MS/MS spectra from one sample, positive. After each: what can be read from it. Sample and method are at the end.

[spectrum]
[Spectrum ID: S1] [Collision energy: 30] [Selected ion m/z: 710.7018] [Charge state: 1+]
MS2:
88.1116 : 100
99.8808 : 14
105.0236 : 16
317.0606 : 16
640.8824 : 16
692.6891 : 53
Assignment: Tentative composition C45H92NO4+. RT = 20.0 min.
Peak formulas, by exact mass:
  692.6891 = C45H90NO3+ loss of H2O
  88.1116 = C5H14N+

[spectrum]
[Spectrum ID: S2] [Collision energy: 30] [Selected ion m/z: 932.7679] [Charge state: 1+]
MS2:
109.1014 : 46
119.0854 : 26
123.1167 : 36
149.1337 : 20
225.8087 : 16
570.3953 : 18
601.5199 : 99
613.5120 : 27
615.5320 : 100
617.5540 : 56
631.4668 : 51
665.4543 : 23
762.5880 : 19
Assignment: Tentative composition C60H102NO6+. This scan alone may not settle the call. RT = 20.0 min.
Peak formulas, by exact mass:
  615.5320 = C40H71O4+
  601.5199 = C42H67NO+•
  123.1167 = C9H15+
  119.0854 = C9H11+
  109.1014 = C8H13+

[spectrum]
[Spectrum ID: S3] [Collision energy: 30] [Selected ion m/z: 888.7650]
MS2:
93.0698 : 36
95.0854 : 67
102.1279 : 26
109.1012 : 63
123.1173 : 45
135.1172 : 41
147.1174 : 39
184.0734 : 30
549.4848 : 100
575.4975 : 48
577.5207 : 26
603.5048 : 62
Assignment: Tentative composition C55H102NO7+. This spectrum alone may not be enough to confirm it. RT = 20.0 min.
Peak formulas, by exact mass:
  184.0734 = C9H12O4+•
  147.1174 = C11H15+
  135.1172 = C10H15+
  123.1173 = C9H15+
  109.1012 = C8H13+
  95.0854 = C7H11+
  93.0698 = C7H9+

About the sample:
Acquired on: Thermo Orbitrap ID-X Tribrid
Sample: method: positive mode lipidomics, C18; run type: pooled QC; chromatography: Reversed phase; Thermo Accucore Vanquish C18+ UHPLC (100 x 2.1mm, 1.5um); material: Worms
Study: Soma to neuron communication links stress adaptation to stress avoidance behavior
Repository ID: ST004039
